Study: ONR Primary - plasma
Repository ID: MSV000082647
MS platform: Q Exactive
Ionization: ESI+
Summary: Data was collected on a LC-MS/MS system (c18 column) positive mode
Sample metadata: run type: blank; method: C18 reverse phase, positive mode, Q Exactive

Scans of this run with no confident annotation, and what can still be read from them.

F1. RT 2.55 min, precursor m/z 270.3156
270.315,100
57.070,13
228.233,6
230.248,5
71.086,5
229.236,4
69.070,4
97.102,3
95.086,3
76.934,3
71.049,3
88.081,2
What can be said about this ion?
Unassigned.

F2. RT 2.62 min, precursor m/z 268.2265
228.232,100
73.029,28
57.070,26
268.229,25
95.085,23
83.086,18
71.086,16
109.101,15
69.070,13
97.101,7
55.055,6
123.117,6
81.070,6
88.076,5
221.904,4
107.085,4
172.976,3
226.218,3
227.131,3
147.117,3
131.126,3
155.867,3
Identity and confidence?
No annotation.

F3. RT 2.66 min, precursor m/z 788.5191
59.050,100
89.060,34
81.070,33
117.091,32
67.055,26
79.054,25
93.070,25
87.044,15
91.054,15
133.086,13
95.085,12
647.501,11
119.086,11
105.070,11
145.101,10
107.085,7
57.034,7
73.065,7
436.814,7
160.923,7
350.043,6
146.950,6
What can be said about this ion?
Unassigned.

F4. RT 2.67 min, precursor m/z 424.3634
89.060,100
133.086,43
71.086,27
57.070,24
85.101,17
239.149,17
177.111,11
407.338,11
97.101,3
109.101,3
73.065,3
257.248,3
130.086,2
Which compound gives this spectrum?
Unknown.

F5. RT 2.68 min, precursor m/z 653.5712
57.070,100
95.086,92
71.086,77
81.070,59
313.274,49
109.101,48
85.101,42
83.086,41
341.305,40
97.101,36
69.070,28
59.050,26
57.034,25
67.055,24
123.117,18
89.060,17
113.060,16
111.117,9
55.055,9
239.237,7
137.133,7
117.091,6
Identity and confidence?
No confident match or formula.

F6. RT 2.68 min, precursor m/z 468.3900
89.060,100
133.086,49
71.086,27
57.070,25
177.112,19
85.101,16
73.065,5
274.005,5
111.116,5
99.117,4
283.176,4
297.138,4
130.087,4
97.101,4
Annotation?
No confident match or formula.

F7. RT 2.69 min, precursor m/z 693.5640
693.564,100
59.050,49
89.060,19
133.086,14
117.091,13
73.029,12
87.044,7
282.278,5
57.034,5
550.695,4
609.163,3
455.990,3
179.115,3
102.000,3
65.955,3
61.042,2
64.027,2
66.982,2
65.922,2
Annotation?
No annotation.

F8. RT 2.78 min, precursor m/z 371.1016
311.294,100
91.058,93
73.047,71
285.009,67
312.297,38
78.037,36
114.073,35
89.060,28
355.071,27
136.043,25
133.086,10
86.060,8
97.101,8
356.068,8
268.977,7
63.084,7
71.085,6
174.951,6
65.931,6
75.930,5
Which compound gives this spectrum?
Unknown.

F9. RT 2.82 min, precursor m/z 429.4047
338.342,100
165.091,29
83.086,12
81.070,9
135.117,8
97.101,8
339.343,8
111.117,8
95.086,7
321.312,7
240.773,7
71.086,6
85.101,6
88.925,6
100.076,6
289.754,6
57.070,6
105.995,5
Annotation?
Not annotated.

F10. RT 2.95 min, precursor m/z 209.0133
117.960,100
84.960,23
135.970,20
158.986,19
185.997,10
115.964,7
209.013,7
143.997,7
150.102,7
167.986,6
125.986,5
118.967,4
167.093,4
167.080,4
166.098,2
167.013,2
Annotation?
Likely inorganic or metal-containing ion.

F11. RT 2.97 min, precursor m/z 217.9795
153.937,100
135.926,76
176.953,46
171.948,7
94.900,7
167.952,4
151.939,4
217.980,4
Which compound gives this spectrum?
Likely inorganic or metal-containing ion.

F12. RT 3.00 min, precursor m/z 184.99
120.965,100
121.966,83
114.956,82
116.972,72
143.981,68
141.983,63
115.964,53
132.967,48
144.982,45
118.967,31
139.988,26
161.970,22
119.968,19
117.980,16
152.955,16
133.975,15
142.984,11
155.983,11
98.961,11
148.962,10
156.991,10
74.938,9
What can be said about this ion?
Likely inorganic or metal-containing ion.

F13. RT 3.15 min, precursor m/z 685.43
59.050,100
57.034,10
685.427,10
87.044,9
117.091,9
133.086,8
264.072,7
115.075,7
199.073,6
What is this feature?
No annotation.

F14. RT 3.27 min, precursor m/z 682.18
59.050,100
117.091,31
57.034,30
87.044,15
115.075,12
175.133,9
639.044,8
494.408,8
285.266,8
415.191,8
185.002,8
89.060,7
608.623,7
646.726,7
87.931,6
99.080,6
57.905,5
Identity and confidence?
Unassigned.

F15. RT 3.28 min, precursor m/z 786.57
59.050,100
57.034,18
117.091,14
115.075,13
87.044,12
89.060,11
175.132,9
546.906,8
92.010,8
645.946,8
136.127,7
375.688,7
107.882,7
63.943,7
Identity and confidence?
Unassigned.

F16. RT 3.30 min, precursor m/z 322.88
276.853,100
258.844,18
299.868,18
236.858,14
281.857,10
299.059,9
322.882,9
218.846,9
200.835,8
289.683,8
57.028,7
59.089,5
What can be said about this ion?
Likely inorganic or metal-containing ion.

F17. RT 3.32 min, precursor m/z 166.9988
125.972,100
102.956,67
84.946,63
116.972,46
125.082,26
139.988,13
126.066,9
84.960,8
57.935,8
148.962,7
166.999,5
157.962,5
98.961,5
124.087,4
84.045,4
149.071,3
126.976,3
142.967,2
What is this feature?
Likely inorganic or metal-containing ion.

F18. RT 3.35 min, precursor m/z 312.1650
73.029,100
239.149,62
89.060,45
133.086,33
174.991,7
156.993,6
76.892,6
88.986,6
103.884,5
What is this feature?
No annotation.

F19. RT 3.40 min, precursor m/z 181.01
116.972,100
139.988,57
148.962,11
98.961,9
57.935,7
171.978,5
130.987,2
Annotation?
Likely inorganic or metal-containing ion.

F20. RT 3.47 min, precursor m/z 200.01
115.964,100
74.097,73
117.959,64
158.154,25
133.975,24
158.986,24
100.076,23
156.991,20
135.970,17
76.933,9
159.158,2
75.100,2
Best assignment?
Likely inorganic or metal-containing ion.

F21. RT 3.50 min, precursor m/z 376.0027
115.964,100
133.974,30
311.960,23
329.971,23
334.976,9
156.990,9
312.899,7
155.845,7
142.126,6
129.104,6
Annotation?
Likely inorganic or metal-containing ion.

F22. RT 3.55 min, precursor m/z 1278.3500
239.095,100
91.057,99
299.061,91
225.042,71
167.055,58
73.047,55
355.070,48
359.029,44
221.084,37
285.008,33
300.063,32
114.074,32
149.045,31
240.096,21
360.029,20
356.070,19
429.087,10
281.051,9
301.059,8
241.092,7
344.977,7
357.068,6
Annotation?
Likely siloxane background ion.
